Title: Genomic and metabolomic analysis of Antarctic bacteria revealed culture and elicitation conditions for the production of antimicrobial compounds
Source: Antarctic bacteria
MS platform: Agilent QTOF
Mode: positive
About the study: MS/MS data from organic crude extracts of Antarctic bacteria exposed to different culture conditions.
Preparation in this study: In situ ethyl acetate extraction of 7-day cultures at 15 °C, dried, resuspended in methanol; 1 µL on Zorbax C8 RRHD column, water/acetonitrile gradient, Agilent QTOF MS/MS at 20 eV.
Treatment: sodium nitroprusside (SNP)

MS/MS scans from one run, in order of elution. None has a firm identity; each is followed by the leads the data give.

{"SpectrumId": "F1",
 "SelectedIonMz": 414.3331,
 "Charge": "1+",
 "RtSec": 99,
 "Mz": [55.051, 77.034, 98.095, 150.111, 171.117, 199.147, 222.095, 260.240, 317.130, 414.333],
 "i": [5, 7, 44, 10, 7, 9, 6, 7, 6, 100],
 "label": ["", "", "C6H12N+", "", "C13H15+", "C15H19+", "", "", "", "C27H44NO2+ precursor"]}
Annotation: Ion formula probably C27H44NO2+. A better scan would help confirm this.
Structure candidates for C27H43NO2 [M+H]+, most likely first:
CC1CCC2C(C)C3C(CC4C5CC=C6CC(O)CCC6(C)C5CCC43C)ON2C1 0.15
Veralkamine, CC1CCC(C(C)C2(C)C3=CCC4C(CC=C5CC(O)CCC54C)C3CC2O)NC1 0.06
other 0.79

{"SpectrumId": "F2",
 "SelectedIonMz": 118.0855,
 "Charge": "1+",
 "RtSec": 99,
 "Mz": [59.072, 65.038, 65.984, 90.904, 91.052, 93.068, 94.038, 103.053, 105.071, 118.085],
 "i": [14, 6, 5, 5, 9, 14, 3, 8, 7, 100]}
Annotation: Ion formula probably C5H12NO2+.

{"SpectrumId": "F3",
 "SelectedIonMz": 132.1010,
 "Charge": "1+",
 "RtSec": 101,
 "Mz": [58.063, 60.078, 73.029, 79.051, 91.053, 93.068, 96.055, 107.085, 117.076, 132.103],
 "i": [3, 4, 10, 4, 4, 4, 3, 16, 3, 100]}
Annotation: Ion formula C6H14NO2+; adduct and structure open. A better scan would help confirm this.

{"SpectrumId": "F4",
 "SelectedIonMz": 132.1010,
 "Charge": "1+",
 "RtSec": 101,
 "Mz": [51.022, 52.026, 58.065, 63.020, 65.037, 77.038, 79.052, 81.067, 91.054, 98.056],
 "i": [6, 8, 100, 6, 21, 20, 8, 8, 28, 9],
 "label": ["C4H3+", "", "C3H8N+", "", "", "", "", "", "", ""]}
Annotation: Ion formula C6H14NO2+; adduct and structure open. A better scan would help confirm this.
Structure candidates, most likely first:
(2-hydroxy-3-oxopropyl)-trimethylazanium, C[N+](C)(C)CC(O)C=O as [M]+ 0.17
Beta-alanine betaine, C[N+](C)(C)CCC(=O)[O-] as [M+H]+ 0.13
other 0.70

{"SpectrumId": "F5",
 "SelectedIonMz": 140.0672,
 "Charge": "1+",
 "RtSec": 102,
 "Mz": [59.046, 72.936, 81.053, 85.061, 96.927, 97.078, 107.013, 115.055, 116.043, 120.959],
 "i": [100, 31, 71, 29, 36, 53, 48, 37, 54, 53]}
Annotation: Ion formula probably C5H11NNaO2+. A better scan would help confirm this. Some main peaks are unassigned, so the spectrum may be mixed.

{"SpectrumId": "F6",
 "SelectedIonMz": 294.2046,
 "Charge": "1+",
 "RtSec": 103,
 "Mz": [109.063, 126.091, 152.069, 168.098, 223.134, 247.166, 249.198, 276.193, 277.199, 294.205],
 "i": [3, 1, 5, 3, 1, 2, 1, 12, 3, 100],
 "label": ["C7H9O+", "C7H12NO+", "C8H10NO2+", "", "C13H19O3+", "", "", "C17H26NO2+", "", "C17H28NO3+ precursor"]}
Annotation: C17H28NO3+; most likely C17H27NO3 as [M+H]+. No structure assigned.

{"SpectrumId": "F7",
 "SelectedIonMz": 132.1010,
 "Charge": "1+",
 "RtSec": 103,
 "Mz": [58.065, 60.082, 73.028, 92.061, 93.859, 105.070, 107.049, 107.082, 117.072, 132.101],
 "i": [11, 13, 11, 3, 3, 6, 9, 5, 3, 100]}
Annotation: C6H14NO2+; most likely C6H13NO2 as [M+H]+. No structure assigned.

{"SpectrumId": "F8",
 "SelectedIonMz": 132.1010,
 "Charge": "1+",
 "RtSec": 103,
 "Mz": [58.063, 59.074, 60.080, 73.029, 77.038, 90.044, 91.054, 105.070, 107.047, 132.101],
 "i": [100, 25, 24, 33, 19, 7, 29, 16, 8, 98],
 "label": ["C3H8N+", "", "C3H10N+", "C3H5O2+", "", "", "", "", "", "C6H14NO2+ precursor"]}
Annotation: Ion formula C6H14NO2+; adduct and structure open. A better scan would help confirm this.
Structure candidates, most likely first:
(2-hydroxy-3-oxopropyl)-trimethylazanium, C[N+](C)(C)CC(O)C=O as [M]+ 0.17
Beta-alanine betaine, C[N+](C)(C)CCC(=O)[O-] as [M+H]+ 0.13
other 0.70

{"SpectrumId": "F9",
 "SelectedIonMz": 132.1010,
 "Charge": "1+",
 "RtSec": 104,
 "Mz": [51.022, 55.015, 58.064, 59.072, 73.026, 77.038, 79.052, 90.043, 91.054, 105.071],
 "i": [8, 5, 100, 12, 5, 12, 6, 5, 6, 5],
 "label": ["C4H3+", "", "C3H8N+", "", "", "", "", "", "", ""]}
Annotation: Ion formula C6H14NO2+; adduct and structure open. A better scan would help confirm this.
Structure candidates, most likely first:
(2-hydroxy-3-oxopropyl)-trimethylazanium, C[N+](C)(C)CC(O)C=O as [M]+ 0.17
Beta-alanine betaine, C[N+](C)(C)CCC(=O)[O-] as [M+H]+ 0.13
other 0.70

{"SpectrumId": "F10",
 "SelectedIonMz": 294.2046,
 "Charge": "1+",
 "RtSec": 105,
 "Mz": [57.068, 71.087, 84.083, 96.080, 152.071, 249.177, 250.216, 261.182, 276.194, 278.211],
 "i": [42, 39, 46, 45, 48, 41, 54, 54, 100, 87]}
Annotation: Ion formula probably C17H28NO3+.

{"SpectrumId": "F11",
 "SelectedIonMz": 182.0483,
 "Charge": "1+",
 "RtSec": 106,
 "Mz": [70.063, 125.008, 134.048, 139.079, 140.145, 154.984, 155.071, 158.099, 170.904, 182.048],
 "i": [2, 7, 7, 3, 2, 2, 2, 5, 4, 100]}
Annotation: Ion formula probably C6H8N5S+.

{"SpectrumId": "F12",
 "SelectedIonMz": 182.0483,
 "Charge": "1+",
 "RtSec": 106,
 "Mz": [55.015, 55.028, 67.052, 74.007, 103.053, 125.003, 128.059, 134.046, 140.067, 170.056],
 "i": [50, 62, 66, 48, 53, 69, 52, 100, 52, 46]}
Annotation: Ion formula C6H8N5S+; adduct and structure open. A better scan would help confirm this. Some main peaks are unassigned, so the spectrum may be mixed.

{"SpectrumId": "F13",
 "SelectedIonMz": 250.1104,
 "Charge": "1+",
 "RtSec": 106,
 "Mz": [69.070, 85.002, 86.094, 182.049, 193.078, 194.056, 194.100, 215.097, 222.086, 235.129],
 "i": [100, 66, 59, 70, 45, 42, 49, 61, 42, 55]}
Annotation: Mass differences fit C5H8 to 182.049. By mass alone: 69.070 C5H9+.

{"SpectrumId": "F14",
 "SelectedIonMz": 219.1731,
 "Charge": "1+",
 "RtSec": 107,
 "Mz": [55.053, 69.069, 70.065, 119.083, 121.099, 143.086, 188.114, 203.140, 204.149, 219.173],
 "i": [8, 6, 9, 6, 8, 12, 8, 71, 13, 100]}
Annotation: By mass alone: 69.069 C5H9+, 55.053 C4H7+.

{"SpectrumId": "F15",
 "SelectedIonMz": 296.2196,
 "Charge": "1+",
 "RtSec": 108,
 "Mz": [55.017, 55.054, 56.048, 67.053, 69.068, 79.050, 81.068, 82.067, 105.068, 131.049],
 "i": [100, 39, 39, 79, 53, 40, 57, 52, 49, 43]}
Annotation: Ion formula probably C17H30NO3+. Some main peaks are unassigned, so the spectrum may be mixed.

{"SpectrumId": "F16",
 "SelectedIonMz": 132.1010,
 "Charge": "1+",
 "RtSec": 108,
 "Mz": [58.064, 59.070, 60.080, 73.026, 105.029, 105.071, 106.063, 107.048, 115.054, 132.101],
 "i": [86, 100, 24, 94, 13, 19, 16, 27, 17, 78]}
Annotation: Ion formula C6H14NO2+; adduct and structure open. A better scan would help confirm this. Some main peaks are unassigned, so the spectrum may be mixed.

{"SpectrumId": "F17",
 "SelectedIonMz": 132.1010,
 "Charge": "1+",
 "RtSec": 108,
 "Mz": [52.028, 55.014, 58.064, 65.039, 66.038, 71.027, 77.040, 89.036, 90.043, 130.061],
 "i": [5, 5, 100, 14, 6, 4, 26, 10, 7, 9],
 "label": ["", "", "C3H8N+", "C5H5+", "", "", "", "", "", ""]}
Annotation: C6H14NO2+; most likely C6H13NO2 as [M+H]+. No structure assigned. A better scan would help confirm this.

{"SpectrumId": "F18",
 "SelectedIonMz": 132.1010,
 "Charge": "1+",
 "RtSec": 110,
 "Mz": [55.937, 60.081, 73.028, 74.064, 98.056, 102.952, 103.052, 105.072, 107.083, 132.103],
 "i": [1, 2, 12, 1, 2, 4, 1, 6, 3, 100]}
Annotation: Mass differences fit C3H9N to 73.028. By mass alone: 73.028 C3H5O2+, 60.081 C3H10N+.

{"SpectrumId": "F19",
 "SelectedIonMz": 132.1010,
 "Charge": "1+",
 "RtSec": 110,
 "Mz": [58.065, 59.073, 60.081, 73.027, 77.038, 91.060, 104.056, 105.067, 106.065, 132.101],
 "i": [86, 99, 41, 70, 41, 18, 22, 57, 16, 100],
 "label": ["C3H8N+", "", "C3H10N+", "C3H5O2+", "", "", "", "", "", "C6H14NO2+ precursor"]}
Annotation: Ion formula C6H14NO2+; adduct and structure open. A better scan would help confirm this.
Structure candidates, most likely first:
(2-hydroxy-3-oxopropyl)-trimethylazanium, C[N+](C)(C)CC(O)C=O as [M]+ 0.17
Beta-alanine betaine, C[N+](C)(C)CCC(=O)[O-] as [M+H]+ 0.13
other 0.70

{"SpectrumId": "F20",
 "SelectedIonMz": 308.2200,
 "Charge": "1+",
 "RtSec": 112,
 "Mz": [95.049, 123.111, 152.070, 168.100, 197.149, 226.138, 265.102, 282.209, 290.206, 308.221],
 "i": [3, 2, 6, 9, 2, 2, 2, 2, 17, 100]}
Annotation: Ion formula probably C18H30NO3+. A better scan would help confirm this.

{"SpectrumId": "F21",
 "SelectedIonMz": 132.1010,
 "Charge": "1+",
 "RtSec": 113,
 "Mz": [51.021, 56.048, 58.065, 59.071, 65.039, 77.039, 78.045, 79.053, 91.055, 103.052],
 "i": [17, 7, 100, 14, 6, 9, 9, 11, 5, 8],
 "label": ["C4H3+", "C3H6N+", "C3H8N+", "", "C5H5+", "", "", "C6H7+", "", ""]}
Annotation: C6H14NO2+; most likely C6H13NO2 as [M+H]+. No structure assigned.
Structure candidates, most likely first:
Alanine betaine, CC(C(=O)[O-])[N+](C)(C)C as [M+H]+ 0.28
(2-methoxy-2-oxoethyl)-trimethylazanium, COC(=O)C[N+](C)(C)C as [M]+ 0.07
Beta-alanine betaine, C[N+](C)(C)CCC(=O)[O-] as [M+H]+ 0.04
(3-hydroxy-2-oxopropyl)-trimethylazanium, C[N+](C)(C)CC(=O)CO as [M]+ 0.04
other 0.57

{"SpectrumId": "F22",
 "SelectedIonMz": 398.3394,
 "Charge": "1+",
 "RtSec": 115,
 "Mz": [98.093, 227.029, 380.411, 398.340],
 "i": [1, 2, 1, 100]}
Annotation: Ion formula C27H44NO+; adduct and structure open. A better scan would help confirm this.

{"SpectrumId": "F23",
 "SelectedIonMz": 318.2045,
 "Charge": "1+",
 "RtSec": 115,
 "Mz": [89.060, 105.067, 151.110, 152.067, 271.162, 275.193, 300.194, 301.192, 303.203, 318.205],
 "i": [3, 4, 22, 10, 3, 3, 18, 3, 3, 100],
 "label": ["", "", "C10H15O+", "", "", "", "C19H26NO2+", "", "", "C19H28NO3+ precursor"]}
Annotation: Ion formula probably C19H28NO3+.

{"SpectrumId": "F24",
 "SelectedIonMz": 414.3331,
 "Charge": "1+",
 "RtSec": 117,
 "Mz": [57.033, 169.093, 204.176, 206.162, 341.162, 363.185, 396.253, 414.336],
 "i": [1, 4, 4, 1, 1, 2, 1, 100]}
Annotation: Ion formula probably C27H44NO2+. A better scan would help confirm this.

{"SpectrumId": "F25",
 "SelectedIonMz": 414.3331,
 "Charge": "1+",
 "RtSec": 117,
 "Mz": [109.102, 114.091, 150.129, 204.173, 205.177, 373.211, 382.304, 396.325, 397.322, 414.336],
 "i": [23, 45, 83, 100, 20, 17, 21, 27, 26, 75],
 "label": ["C8H13+", "C6H12NO+", "C10H16N+", "C14H22N+", "", "", "", "C27H42NO+", "", "C27H44NO2+ precursor"]}
Annotation: C27H44NO2+; most likely C27H43NO2 as [M+H]+. No structure assigned. Class: Steroids and steroid derivatives.
Structure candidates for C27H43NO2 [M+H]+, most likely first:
CC1CCC2C(C)C3C(CC4C5CC=C6CC(O)CCC6(C)C5CCC43C)[N+]2([O-])C1 (in silico) 0.10
Rubijervine, CC1CCC2C(C)C3C(CC4C5CC=C6CC(O)CCC6(C)C5CC(O)C43C)N2C1 0.06
other 0.84

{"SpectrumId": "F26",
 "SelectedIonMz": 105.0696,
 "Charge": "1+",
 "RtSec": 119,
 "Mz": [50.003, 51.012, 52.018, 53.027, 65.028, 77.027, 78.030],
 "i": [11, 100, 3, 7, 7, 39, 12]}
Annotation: Ion formula probably C8H9+. Some main peaks are unassigned, so the spectrum may be mixed.

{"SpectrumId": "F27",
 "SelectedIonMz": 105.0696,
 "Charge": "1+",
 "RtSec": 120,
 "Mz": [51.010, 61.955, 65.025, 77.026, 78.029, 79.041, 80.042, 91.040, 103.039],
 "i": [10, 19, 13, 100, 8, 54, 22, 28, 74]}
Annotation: Ion formula probably C8H9+. A better scan would help confirm this.

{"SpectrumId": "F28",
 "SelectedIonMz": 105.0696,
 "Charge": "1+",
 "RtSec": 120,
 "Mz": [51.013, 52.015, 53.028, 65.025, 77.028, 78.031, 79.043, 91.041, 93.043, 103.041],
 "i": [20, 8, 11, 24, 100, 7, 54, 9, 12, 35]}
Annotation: Ion formula probably C8H9+. A better scan would help confirm this. Some main peaks are unassigned, so the spectrum may be mixed.

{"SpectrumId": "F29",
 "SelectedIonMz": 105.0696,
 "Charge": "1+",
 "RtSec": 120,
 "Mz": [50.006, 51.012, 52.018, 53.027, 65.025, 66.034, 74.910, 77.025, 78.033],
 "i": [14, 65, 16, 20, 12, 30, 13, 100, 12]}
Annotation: Ion formula probably C8H9+. Some main peaks are unassigned, so the spectrum may be mixed.

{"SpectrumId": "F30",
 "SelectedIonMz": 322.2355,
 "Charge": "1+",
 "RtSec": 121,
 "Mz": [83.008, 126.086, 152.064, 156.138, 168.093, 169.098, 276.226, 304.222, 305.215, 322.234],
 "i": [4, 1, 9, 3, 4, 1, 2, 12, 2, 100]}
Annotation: Ion formula probably C19H32NO3+. A better scan would help confirm this.

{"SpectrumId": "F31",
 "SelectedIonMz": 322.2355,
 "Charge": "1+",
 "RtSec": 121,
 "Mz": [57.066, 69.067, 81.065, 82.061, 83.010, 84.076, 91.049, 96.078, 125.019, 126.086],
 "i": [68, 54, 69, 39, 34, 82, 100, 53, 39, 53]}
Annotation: Ion formula probably C19H32NO3+. Some main peaks are unassigned, so the spectrum may be mixed.

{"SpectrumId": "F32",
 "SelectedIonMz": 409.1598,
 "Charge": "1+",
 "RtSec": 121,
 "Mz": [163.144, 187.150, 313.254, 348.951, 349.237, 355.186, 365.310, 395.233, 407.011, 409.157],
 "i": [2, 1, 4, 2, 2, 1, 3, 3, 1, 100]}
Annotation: Ion formula probably C22H26NaO6+. A better scan would help confirm this.

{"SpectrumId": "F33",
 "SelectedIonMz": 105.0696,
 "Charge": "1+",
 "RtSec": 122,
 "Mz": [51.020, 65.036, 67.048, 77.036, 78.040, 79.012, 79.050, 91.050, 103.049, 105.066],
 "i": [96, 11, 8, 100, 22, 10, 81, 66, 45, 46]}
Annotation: Ion formula C8H9+; adduct and structure open. A better scan would help confirm this. Some main peaks are unassigned, so the spectrum may be mixed.

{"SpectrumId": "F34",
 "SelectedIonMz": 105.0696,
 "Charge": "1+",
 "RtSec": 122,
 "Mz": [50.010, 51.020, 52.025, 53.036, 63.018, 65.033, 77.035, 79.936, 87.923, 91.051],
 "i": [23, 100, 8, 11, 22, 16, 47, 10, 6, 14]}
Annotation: Ion formula probably C8H9+. Some main peaks are unassigned, so the spectrum may be mixed.
